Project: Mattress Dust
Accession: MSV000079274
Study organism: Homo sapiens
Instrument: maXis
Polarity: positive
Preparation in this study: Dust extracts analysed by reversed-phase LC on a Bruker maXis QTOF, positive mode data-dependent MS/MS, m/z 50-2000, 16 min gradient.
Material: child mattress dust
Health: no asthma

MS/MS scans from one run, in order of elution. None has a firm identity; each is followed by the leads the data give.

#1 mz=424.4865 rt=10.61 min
424.487/999 C29H62N+ (precursor)
256.299/33 C17H38N+
242.284/63 C16H36N+
228.268/108 C15H34N+
214.255/35
ID: [M]+ of C29H62N; a weak lead is dimethyl-tetradecyl-tridecylazanium, CCCCCCCCCCCCCC[N+](C)(C)CCCCCCCCCCCCC or something close to it.
Structure candidates for C29H62N [M]+, most likely first: dimethyl-tetradecyl-tridecylazanium, CCCCCCCCCCCCCC[N+](C)(C)CCCCCCCCCCCCC 34% | CCCCCCCCCCCCCCC[N+](C)(C)CCCCCCCCCCCC (in silico) 3% | other 63%

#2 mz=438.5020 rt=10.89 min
438.502/999 C30H64N+ (precursor)
256.300/27 C17H38N+
242.283/122 C16H36N+
228.266/37 C15H34N+
ID: [M]+ of C30H64N; a weak lead is Dimethyl-ditetradecylammonium, CCCCCCCCCCCCCC[N+](C)(C)CCCCCCCCCCCCCC or something close to it. Likely class: Organonitrogen compounds.
Structure candidates, most likely first: Dimethyl-ditetradecylammonium, CCCCCCCCCCCCCC[N+](C)(C)CCCCCCCCCCCCCC as [M]+ 67% | dimethyl-di(tetradecan-2-yl)azanium, CCCCCCCCCCCCC(C)[N+](C)(C)C(C)CCCCCCCCCCCC as [M]+ 5% | N-methyl-N-tetradecylpentadecan-1-amine, CCCCCCCCCCCCCCCN(C)CCCCCCCCCCCCCC as [M+H]+ 4% | other 24%

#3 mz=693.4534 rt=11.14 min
693.451/999 C37H66NaO10+ (precursor)
691.503/73
506.356/50
505.349/127
438.219/45
437.215/123 C21H34NaO8+
312.298/114
311.293/498 C20H39O2+
309.277/81
283.262/41 C18H35O2+
227.128/39
211.092/109 C9H16NaO4+
ID: Tentative composition C37H66NaO10+.

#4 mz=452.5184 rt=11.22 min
452.518/999 C31H66N+ (precursor)
413.266/65
256.300/75 C17H38N+
242.283/55 C16H36N+
ID: Likely formula C31H66N ([M]+, ion C31H66N+).
Structure candidates for C31H66N [M]+, most likely first: dimethyl-pentadecyl-tetradecylazanium, CCCCCCCCCCCCCCC[N+](C)(C)CCCCCCCCCCCCCC 49% | other 51%

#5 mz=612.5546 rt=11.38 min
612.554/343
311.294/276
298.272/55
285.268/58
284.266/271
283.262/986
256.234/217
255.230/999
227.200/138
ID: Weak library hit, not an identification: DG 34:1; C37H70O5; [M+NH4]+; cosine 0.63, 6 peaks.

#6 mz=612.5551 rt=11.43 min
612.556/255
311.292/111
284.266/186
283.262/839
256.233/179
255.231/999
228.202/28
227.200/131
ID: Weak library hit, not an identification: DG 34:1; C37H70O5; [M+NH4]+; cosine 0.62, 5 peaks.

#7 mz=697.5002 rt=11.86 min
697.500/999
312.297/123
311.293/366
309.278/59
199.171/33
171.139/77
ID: Tentative formulas, best first: C36H74O10P+ (score 0.09, explains 100%).

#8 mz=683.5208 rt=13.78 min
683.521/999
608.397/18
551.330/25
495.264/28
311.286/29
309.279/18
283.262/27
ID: Tentative composition C41H72NaO6+. Another ion of the same compound would help confirm this.

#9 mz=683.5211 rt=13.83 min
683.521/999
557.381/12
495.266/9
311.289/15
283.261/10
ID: Tentative composition C41H72NaO6+. Another ion of the same compound would help confirm this.

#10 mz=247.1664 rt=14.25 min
189.113/64 C10H13N4+ (C2H6N2 lost)
165.113/150 C8H13N4+ (C4H6N2 lost)
149.087/23
148.087/359 C8H10N3+ (C4H9N3 lost)
125.090/81
124.087/999 C6H10N3+
107.060/88 C6H7N2+
ID: Tentative composition C12H19N6+.
